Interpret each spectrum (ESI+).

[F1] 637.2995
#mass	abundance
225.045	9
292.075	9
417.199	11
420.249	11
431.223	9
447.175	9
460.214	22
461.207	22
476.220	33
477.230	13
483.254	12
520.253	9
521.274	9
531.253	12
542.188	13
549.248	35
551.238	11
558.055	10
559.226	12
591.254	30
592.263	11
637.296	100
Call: Ion formula probably C37H41N4O6+. This scan alone may not settle the call. Eluted at 10.4 min.
Peak assignments: m/z 417.199 C22H29N2O6+ | m/z 549.248 C33H33N4O4+ (loss of C4H8O2) | m/z 591.254 C35H35N4O5+ (loss of C2H6O) | m/z 637.296 C37H41N4O6+ precursor
Candidates for C37H40N4O6 [M+H]+, with the chance of each: C=Cc1c2[nH]c(c1C)C=C1NC(=C3c4[nH]c(c(C)c4C(=O)C3C(=O)OC)C=c3[nH]c(c(C=O)c3CC)=C2)C(CCC(=O)OCC)C1C (24%) | CCOC(=O)C=Cc1c(C)c2cc3cc(C)c(cc4nc(cc5nc(cc1[nH]2)C(C)=C5CCC(=O)OC)C(CCC(=O)OC)=C4C)[nH]3 (6%) | CCOC(=O)C=Cc1c(C)c2cc3nc(cc4nc(cc5cc(C)c(cc1[nH]2)[nH]5)C(C)=C4CCC(=O)OC)C(CCC(=O)OC)=C3C (5%) | something else (65%)

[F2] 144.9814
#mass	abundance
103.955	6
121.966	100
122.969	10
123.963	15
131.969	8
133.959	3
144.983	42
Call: Reads as inorganic or metal-containing ion. Eluted at 10.4 min.

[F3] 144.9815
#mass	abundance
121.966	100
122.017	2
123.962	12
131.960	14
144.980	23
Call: Reads as inorganic or metal-containing ion. Eluted at 10.3 min.

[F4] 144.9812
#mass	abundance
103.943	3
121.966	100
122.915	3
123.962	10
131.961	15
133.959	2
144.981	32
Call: Reads as inorganic or metal-containing ion. Eluted at 10.4 min.

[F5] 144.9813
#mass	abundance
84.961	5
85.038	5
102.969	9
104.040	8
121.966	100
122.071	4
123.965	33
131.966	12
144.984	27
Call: Reads as inorganic or metal-containing ion. Eluted at 10.4 min.

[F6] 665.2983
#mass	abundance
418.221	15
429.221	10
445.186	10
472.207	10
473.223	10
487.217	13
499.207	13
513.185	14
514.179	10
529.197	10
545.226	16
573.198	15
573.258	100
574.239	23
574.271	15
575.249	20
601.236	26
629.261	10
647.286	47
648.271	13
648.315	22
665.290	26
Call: Losses from the precursor: NH3 to 648.271, H2O to 647.286. Ranked ion formulas (unconfirmed): C41H42N2NaO5+ 0.69; C38H41N4O7+ 0.14. If right, neutral C41H42N2O5, [M+Na]+. Under C41H42N2NaO5+: assigned ions: 648.271 C41H39NNaO5+, 647.286 C41H40N2NaO4+, 574.239 C40H32NO3+, 513.185 C38H25O2+, 499.207 C38H27O+. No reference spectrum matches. Eluted at 10.5 min.

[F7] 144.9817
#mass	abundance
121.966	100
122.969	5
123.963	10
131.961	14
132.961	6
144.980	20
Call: Reads as inorganic or metal-containing ion. Eluted at 10.5 min.

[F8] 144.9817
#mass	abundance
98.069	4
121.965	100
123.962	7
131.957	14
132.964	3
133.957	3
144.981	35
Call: Reads as inorganic or metal-containing ion. Eluted at 10.4 min.

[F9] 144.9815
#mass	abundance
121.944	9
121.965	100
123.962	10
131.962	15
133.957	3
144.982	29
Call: Reads as inorganic or metal-containing ion. Eluted at 10.3 min.

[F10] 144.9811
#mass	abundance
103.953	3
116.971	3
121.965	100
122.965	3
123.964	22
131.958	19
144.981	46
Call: Reads as inorganic or metal-containing ion. Eluted at 10.4 min.

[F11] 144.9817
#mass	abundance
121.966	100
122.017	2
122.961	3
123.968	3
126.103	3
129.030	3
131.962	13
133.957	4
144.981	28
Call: Reads as inorganic or metal-containing ion. Eluted at 10.5 min.

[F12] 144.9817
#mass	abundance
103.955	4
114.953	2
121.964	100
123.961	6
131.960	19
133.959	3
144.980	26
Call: Reads as inorganic or metal-containing ion. Eluted at 10.5 min.

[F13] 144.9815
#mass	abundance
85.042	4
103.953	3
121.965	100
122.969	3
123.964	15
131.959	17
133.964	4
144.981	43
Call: Reads as inorganic or metal-containing ion. Eluted at 10.5 min.

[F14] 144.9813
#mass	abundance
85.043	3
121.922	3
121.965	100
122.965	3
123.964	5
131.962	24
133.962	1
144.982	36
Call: Reads as inorganic or metal-containing ion. Eluted at 10.5 min.

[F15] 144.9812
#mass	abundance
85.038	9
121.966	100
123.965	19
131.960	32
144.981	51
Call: Ion formula probably C2H7ClO3P+. This scan alone may not settle the call. Much of the strong signal is not assigned to this ion. Eluted at 10.3 min.

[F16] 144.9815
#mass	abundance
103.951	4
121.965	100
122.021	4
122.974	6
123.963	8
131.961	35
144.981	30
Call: Reads as inorganic or metal-containing ion. Eluted at 10.5 min.

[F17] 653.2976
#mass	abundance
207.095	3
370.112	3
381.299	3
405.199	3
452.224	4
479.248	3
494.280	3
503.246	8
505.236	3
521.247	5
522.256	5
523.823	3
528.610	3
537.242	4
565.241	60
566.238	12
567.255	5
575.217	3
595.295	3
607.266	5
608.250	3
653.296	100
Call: Ion formula probably C37H41N4O7+. The call may need more than this one scan. Eluted at 10.4 min.
Peak assignments: m/z 405.199 C21H29N2O6+ | m/z 494.280 C32H36N3O2+ | m/z 565.241 C33H33N4O5+ (loss of C4H8O2) | m/z 567.255 C33H35N4O5+ (loss of C4H6O2) | m/z 575.217 C35H31N2O6+ (loss of C2H10N2O) | m/z 653.296 C37H41N4O7+ precursor

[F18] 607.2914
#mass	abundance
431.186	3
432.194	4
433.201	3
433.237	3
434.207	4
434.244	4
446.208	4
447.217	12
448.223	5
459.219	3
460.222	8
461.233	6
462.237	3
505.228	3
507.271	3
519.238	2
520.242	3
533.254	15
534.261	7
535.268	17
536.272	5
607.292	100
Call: Likely formula C36H38N4O5 ([M+H]+, ion C36H39N4O5+). Class: Tetrapyrroles and derivatives. Eluted at 10.3 min.
Peak assignments: m/z 432.194 C30H26NO2+ | m/z 460.222 C27H30N3O4+ | m/z 461.233 C30H29N4O+ | m/z 519.238 C32H31N4O3+ (loss of C4H8O2) | m/z 533.254 C33H33N4O3+ (loss of C3H6O2) | m/z 534.261 C35H36NO4+ (loss of CH3N3O) | m/z 535.268 C33H35N4O3+ (loss of C3H4O2) | m/z 607.292 C36H39N4O5+ precursor

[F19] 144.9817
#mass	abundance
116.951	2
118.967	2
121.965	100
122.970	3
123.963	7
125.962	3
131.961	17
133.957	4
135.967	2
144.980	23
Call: Reads as inorganic or metal-containing ion. Eluted at 10.4 min.

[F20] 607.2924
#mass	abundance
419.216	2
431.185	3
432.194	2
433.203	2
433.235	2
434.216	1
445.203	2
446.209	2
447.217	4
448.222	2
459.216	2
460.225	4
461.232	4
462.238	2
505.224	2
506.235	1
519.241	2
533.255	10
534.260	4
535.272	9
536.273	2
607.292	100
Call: Ion formula probably C36H39N4O5+. This scan alone may not settle the call. Eluted at 10.3 min.
Peak assignments: m/z 432.194 C30H26NO2+ | m/z 448.222 C26H30N3O4+ | m/z 461.232 C30H29N4O+ | m/z 505.224 C31H29N4O3+ | m/z 506.235 C33H32NO4+ | m/z 519.241 C32H31N4O3+ (loss of C4H8O2) | m/z 533.255 C33H33N4O3+ (loss of C3H6O2) | m/z 535.272 C33H35N4O3+ (loss of C3H4O2) | m/z 607.292 C36H39N4O5+ precursor
Candidates for C36H38N4O5 [M+H]+, with the chance of each: C=CC1=C(C)C2=NC1=CC1=NC(=CC3=NC(=Cc4[nH]c(c(=C(C)O)c4C)=C2)C(C)=C3CCC(=O)OC)C(CCC(=O)OC)=C1C (15%) | C=CC1=C(C)C2=NC1=Cc1[nH]c(c(=C(C)O)c1C)=CC1=NC(=CC3=NC(=C2)C(C)=C3CCC(=O)OC)C(CCC(=O)OC)=C1C (13%) | C=Cc1c(C)c2cc3[nH]c(c(C)c3C=C)c(=O)c3nc(cc4[nH]c(cc1[nH]2)c(C)c4CCC(=O)OC)C(CCC(=O)OC)=C3C (8%) | C=Cc1c(C)c2cc3nc(cc4[nH]c(cc5nc(cc1[nH]2)C1(C)OC51C=C)c(C)c4CCC(=O)OC)C(CCC(=O)OC)=C3C (7%) | C=CC1=C(C)C2=NC1=CC1=C(O)C(C)(C=C)C(=CC3=NC(=CC4=NC(=C2)C(C)=C4CCC(=O)OC)C(CCC(=O)OC)=C3C)N1 (4%) | something else (53%)

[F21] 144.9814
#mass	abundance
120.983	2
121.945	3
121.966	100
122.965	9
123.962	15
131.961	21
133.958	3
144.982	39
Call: Reads as inorganic or metal-containing ion. Eluted at 10.5 min.

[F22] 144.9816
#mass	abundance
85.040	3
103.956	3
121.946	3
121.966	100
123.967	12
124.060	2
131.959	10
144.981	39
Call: Reads as inorganic or metal-containing ion. Eluted at 10.4 min.

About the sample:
Organism: Citrus medica
MS platform: maXis 4G
Study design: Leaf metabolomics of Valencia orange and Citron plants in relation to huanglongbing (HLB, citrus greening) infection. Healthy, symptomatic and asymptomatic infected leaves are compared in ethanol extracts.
Run details: material: leaf; extract: ethanol; strain: Citron
Title: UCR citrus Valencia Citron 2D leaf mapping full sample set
